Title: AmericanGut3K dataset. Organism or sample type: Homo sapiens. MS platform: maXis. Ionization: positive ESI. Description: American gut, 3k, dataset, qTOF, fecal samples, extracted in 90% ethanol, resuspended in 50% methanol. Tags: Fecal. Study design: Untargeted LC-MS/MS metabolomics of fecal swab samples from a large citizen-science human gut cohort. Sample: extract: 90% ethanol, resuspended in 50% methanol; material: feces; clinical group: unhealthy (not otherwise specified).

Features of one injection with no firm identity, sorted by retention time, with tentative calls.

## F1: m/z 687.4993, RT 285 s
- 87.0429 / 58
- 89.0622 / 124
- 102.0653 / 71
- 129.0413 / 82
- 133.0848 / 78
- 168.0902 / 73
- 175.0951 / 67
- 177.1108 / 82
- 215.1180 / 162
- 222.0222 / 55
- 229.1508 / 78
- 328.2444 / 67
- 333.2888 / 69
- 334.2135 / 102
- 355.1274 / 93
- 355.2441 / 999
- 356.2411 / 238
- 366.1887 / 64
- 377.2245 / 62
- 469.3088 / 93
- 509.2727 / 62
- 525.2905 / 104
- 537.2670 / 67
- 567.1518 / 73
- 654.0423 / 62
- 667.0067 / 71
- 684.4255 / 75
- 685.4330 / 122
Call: C36H72NaO10+; most likely C18H36O5 as [2M+Na]+. No structure assigned. This ion alone may not settle the call. Confidence 0.90.
Annotated peaks: 355.2441: C18H36NaO5+; 334.2135: C20H30O4+•; 175.0951: C8H15O4+; 87.0429: C4H7O2+

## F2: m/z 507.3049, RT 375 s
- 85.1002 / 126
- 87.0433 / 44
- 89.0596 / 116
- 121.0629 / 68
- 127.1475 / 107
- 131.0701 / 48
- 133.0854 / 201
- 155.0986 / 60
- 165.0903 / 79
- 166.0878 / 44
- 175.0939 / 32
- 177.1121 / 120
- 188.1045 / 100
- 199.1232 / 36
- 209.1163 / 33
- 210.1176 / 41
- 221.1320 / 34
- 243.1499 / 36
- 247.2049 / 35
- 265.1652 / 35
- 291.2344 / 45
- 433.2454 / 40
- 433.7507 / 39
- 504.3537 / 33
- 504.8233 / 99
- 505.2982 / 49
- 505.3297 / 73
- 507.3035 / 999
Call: Small ions: 127.1475 C9H19+, 89.0596 C4H9O2+, 87.0433 C4H7O2+, 85.1002 C6H13+. Often a marker: 89.0596 (polyethylene glycol unit); isomers are possible. Candidate ion formulas, none certain: C23H49NaO8P+ (77% of fragment height). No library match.

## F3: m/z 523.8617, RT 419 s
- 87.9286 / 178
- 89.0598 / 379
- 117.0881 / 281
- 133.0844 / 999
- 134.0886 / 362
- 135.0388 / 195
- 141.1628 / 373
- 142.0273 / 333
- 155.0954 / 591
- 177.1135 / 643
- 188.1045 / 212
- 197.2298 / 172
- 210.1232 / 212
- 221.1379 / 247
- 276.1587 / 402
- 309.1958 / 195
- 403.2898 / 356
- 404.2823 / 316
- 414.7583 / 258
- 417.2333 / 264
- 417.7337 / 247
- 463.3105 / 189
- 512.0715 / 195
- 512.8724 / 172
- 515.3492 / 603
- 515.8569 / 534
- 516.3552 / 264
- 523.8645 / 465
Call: Small ions: 141.1628 C10H21+, 89.0598 C4H9O2+. Often a marker: 89.0598 (polyethylene glycol unit); isomers are possible. Formula: undetermined. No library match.

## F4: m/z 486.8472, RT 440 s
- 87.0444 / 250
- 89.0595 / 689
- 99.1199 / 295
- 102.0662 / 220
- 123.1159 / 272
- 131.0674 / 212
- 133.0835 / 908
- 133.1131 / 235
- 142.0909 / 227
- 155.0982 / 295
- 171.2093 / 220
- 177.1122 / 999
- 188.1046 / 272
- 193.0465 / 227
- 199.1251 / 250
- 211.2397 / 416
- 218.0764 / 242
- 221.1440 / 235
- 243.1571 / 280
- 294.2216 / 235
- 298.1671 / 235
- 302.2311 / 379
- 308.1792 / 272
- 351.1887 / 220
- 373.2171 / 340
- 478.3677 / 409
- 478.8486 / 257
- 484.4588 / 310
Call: Small ions: 171.2093 C12H27+, 123.1159 C9H15+, 89.0595 C4H9O2+, 87.0444 C4H7O2+. Often a marker: 89.0595 (polyethylene glycol unit); isomers are possible. Formula: undetermined. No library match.

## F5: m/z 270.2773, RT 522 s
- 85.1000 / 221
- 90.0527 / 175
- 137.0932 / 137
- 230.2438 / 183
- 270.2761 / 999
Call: Tentative composition C17H36NO+. A better scan would help confirm this.
